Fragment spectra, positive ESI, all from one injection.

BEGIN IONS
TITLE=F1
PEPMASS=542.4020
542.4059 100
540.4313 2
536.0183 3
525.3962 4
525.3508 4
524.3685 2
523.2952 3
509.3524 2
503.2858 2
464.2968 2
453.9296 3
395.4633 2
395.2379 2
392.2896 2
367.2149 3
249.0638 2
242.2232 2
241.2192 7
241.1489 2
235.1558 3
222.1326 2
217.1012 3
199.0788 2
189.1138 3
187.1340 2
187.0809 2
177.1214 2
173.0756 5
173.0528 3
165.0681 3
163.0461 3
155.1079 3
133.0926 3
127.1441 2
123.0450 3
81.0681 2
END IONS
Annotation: Ion formula probably C30H56NO7+. This ion alone may not settle the call. Eluted at 6.6 min.

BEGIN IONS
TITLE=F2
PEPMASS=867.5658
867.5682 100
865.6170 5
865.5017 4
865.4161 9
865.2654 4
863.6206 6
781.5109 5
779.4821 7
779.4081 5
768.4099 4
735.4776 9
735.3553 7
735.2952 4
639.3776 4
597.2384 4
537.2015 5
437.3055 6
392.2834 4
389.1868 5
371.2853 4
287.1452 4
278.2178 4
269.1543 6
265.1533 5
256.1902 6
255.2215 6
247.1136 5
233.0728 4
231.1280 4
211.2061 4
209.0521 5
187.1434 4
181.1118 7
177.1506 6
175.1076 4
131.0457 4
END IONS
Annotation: Ion formula probably C42H84NaO16+. This ion alone may not settle the call. Eluted at 6.9 min.

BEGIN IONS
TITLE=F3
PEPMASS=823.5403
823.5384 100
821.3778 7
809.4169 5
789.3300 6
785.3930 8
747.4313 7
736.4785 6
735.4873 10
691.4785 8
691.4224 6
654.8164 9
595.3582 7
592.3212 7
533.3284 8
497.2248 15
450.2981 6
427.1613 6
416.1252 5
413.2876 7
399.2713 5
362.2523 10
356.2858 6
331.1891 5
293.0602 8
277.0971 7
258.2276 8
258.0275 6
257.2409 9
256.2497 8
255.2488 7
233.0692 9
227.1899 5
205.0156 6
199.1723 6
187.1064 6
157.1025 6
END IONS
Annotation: Ion formula probably C40H80NaO15+. This ion alone may not settle the call. Eluted at 6.9 min.

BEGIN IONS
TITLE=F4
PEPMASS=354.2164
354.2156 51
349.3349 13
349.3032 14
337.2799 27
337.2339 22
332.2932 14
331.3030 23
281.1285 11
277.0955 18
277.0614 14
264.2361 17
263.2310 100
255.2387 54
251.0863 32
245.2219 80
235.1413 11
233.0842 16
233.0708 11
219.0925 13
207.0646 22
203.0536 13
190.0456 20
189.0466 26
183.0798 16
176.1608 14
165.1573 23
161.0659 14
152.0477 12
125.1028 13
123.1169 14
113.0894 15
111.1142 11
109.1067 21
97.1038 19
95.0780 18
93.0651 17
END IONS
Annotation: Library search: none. No confident formula. Eluted at 6.9 min.

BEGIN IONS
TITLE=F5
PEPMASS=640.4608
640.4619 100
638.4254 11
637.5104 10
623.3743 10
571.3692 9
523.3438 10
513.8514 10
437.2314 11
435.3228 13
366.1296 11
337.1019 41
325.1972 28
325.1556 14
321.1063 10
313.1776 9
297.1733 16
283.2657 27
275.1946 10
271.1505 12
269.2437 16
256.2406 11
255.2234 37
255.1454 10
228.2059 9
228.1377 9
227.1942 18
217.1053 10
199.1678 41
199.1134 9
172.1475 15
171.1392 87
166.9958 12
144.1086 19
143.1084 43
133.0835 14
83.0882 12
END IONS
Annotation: C32H66NO11+; most likely C32H62O11 as [M+NH4]+. No structure assigned. Class: Fatty Acyls. A better scan would help confirm this. Estimated probability 0.85. Eluted at 7.3 min.
Peaks:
640.4619 = precursor
523.3438 = C26H51O10+ (C6H15NO lost)
325.1972 = C25H25+
313.1776 = C20H25O3+
283.2657 = C18H35O2+
271.1505 = C21H19+
255.1454 = C10H23O7+
228.1377 = C15H18NO+
217.1053 = C10H17O5+
199.1678 = C12H23O2+
199.1134 = C14H15O+
171.1392 = C10H19O2+
143.1084 = C8H15O2+
Candidates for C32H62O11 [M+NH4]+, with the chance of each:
CCCCCCCC(=O)OCCOCCOCCOCCOCCOCCOCCOCCOC(=O)CCCCCCC 0.39
CCCCCCCC(=O)OCCOCCOCCOCCOCCOCCOCCOCCOC(=O)C(CC)CCCC 0.04
other 0.57

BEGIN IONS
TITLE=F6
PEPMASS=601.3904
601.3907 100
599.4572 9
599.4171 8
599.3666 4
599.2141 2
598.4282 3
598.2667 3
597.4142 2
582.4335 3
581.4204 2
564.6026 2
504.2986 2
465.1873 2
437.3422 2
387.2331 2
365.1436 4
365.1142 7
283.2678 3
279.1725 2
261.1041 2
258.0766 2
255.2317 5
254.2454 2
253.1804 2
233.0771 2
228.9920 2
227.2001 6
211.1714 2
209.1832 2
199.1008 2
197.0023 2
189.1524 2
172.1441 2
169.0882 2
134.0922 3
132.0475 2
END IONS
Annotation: Composition C30H58NaO10+; not identified further. This ion alone may not settle the call. Eluted at 7.3 min.

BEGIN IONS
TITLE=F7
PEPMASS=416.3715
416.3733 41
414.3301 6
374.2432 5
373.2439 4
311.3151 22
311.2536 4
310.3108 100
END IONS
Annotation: Ion formula probably C24H50NO4+. Estimated probability 0.60. Eluted at 7.4 min.
Peaks:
416.3733 = precursor
310.3108 = C20H40NO+ (C4H10O3 lost)

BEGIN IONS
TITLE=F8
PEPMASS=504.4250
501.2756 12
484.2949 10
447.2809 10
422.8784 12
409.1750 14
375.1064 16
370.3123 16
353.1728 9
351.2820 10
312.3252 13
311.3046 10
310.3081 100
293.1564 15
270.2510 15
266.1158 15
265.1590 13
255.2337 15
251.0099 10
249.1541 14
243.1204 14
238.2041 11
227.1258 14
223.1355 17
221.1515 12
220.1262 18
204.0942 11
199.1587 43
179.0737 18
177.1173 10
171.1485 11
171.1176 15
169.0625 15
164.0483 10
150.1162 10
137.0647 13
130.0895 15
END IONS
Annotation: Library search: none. Formula candidates: C28H58NO6+ (68% of fragment height). Eluted at 7.4 min.

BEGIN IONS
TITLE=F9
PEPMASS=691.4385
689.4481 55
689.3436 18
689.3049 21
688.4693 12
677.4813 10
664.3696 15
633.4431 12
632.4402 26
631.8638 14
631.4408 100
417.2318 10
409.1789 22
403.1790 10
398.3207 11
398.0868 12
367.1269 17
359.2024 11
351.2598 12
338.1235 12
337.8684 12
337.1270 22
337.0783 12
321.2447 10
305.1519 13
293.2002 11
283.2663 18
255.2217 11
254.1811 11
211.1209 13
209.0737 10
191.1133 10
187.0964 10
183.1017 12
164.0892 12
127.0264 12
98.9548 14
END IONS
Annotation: Composition C34H68KO11+; not identified further. This ion alone may not settle the call. Eluted at 7.5 min.

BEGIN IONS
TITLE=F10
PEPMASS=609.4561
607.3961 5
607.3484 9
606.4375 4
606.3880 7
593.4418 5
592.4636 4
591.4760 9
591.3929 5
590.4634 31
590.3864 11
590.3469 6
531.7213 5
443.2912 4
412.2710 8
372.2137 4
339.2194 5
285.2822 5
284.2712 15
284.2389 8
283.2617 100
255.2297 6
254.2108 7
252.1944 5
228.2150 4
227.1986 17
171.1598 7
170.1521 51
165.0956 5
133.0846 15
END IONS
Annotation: Ion formula probably C32H65O10+. This ion alone may not settle the call. Estimated probability 0.85. Eluted at 7.6 min.
Peaks:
285.2822 = C18H37O2+
283.2617 = C18H35O2+
255.2297 = C16H31O2+
227.1986 = C14H27O2+
133.0846 = C6H13O3+

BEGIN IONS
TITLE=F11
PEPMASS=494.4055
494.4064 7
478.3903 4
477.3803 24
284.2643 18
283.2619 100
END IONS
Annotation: Composition C26H56NO7+; not identified further. Some main peaks are unassigned, so the spectrum may be mixed. Eluted at 7.6 min.

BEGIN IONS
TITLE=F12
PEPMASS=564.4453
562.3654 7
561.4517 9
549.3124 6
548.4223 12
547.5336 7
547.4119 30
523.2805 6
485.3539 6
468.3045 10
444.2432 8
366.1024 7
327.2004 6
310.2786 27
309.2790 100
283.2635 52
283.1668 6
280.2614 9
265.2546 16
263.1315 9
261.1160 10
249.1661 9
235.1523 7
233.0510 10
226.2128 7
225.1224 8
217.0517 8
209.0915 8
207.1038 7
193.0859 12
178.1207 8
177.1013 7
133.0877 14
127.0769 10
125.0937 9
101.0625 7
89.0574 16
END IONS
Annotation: Ion formula probably C30H62NO8+. This ion alone may not settle the call. Estimated probability 0.55. Eluted at 7.7 min.
Peaks:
327.2004 = C14H31O8+
309.2790 = C20H37O2+
283.2635 = C18H35O2+
283.1668 = C19H23O2+
280.2614 = C18H34NO+
265.2546 = C18H33O+
249.1661 = C19H21+
235.1523 = C11H23O5+
193.0859 = C11H13O3+
127.0769 = C7H11O2+

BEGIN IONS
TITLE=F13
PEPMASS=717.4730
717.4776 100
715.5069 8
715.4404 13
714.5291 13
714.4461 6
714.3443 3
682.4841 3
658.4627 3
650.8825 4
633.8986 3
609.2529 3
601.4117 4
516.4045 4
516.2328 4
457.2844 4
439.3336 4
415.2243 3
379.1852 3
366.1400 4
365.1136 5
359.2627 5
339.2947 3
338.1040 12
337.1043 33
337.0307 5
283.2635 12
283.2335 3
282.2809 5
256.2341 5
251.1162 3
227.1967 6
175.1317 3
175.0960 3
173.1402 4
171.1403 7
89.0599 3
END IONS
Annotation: Ion formula probably C36H70NaO12+. This ion alone may not settle the call. Eluted at 7.8 min.

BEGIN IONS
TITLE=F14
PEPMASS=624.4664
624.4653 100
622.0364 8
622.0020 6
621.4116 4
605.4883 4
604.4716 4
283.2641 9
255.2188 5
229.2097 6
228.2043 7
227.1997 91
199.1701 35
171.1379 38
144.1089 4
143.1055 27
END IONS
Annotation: C32H66NO10+; most likely C32H62O10 as [M+NH4]+. No structure assigned. Class: Fatty Acyls. A better scan would help confirm this. Estimated probability 0.90. Eluted at 7.8 min.
Peaks:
624.4653 = precursor
283.2641 = C18H35O2+
227.1997 = C14H27O2+
199.1701 = C12H23O2+
171.1379 = C10H19O2+
143.1055 = C8H15O2+
Candidates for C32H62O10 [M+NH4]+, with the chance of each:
CCCCCCCCCC(=O)OCCOCCOCCOCCOCCOCCOCCOC(=O)CCCCCCC 0.43
CCCCCCCCCC(=O)OCCOCCOCCOCCOCCOCCOCCOC(=O)C(CC)CCCC 0.12
other 0.45

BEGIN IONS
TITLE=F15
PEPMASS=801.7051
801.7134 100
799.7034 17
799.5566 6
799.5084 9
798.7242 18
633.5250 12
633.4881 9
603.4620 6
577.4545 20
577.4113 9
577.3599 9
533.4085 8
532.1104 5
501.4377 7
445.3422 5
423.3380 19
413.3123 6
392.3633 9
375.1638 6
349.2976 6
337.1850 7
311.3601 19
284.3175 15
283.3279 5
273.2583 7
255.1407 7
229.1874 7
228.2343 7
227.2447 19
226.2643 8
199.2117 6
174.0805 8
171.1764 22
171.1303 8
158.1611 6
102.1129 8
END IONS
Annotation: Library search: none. No confident formula. Low-mass fragments fit 171.1764 C11H23O+. Eluted at 8.0 min.

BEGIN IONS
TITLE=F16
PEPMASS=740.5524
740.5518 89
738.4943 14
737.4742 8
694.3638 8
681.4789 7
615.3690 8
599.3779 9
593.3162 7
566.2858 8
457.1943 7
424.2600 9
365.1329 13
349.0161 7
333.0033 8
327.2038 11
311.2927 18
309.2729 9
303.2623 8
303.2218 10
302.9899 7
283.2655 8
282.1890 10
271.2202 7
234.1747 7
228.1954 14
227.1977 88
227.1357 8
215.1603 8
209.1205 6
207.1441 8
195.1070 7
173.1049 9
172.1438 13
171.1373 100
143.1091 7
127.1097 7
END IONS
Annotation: [M+NH4]+ of C38H74O12; a weak lead is CCCCCCCCCCCC(=O)OCCOCCOCCOCCOCCOCCOCCOCCOCCOC(=O)CCCCCCC or something close to it. A better scan would help confirm this. Estimated probability 0.61. Eluted at 8.3 min.
Peaks:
740.5518 = precursor
681.4789 = C35H69O12+ (C3H9N lost)
311.2927 = C20H39O2+
283.2655 = C18H35O2+
282.1890 = C12H28NO6+
228.1954 = C13H26NO2+
171.1373 = C10H19O2+
Candidates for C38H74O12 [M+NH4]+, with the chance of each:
CCCCCCCCCCCC(=O)OCCOCCOCCOCCOCCOCCOCCOCCOCCOC(=O)CCCCCCC 0.61
CCCCCCCCCCCC(=O)OCCOCCOCCOCCOCCOCCOCCOCCOCCOC(=O)C(CC)CCCC 0.05
other 0.34

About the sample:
Organism or sample type: Homo sapiens
Instrument: maXis
Treatment: decomposition of donor body outdoors
Method: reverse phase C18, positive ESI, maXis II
Extract: 80% methanol
Material: skin swab
Clinical group: deceased
Study: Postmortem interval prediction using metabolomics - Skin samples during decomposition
